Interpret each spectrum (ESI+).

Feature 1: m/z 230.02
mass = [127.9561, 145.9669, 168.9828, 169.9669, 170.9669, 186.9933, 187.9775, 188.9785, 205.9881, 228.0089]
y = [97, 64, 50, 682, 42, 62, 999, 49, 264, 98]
Reads as inorganic or metal-containing ion. (p = 0.80). Elutes at 32.6 min.

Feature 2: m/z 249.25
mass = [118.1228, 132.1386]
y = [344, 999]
No confident match or formula. Elutes at 32.7 min.

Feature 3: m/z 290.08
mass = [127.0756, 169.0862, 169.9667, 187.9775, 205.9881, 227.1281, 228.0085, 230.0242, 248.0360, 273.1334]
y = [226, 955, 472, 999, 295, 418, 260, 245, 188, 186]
No confident match or formula. Elutes at 32.8 min.

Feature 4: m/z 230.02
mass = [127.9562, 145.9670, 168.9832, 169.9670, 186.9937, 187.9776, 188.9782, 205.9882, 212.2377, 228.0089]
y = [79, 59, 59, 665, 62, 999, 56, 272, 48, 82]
Reads as inorganic or metal-containing ion. (p = 0.80). Elutes at 32.9 min.

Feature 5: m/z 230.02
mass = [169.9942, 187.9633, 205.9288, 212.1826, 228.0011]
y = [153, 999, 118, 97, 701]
Reads as inorganic or metal-containing ion. This scan alone may not settle the call. (p = 0.78). Elutes at 32.9 min.

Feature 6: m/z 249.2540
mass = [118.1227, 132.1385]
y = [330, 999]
By mass alone: 132.1385 C7H18NO+, 118.1227 C6H16NO+. Elutes at 33.0 min.

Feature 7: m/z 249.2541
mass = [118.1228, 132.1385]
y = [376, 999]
By mass alone: 132.1385 C7H18NO+, 118.1228 C6H16NO+. Elutes at 33.1 min.

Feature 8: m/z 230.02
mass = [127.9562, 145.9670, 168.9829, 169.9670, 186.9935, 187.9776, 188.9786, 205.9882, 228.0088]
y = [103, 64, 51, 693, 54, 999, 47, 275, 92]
Reads as inorganic or metal-containing ion. (p = 0.80). Elutes at 33.1 min.

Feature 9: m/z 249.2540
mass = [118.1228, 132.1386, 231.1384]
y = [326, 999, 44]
By mass alone: 132.1386 C7H18NO+, 118.1228 C6H16NO+. Elutes at 33.3 min.

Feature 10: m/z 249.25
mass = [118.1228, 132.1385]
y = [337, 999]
No annotation. Elutes at 33.5 min.

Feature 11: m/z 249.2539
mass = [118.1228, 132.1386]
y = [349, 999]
By mass alone: 132.1386 C7H18NO+, 118.1228 C6H16NO+. Elutes at 33.6 min.

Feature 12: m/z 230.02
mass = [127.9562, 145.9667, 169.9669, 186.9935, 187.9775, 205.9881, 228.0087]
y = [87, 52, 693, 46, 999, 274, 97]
Reads as inorganic or metal-containing ion. (p = 0.80). Elutes at 33.7 min.

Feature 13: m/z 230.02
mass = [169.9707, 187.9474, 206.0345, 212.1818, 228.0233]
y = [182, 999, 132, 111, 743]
Reads as inorganic or metal-containing ion. This scan alone may not settle the call. (p = 0.78). Elutes at 33.7 min.

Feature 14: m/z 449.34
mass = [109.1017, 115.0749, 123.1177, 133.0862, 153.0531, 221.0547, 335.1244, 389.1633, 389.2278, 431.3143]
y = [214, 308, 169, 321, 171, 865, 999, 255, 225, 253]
By mass alone: 123.1177 C9H15+, 109.1017 C8H13+. Elutes at 33.7 min.

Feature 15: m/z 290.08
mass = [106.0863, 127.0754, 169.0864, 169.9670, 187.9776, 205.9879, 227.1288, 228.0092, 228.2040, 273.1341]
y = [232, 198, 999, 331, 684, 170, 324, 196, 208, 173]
By mass alone: 106.0863 C4H12NO2+. Elutes at 33.8 min.

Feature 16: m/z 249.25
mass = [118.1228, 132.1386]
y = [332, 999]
Unassigned. Elutes at 33.8 min.

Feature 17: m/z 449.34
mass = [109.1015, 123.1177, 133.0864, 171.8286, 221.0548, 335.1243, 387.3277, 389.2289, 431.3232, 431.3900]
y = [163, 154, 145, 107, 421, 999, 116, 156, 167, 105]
By mass alone: 133.0864 C6H13O3+, 123.1177 C9H15+, 109.1015 C8H13+. Elutes at 34.0 min.

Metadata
MS platform: LTQ Velos ETD
Method: LC-MS/MS lipidomics positive mode
Run type: blank
Title: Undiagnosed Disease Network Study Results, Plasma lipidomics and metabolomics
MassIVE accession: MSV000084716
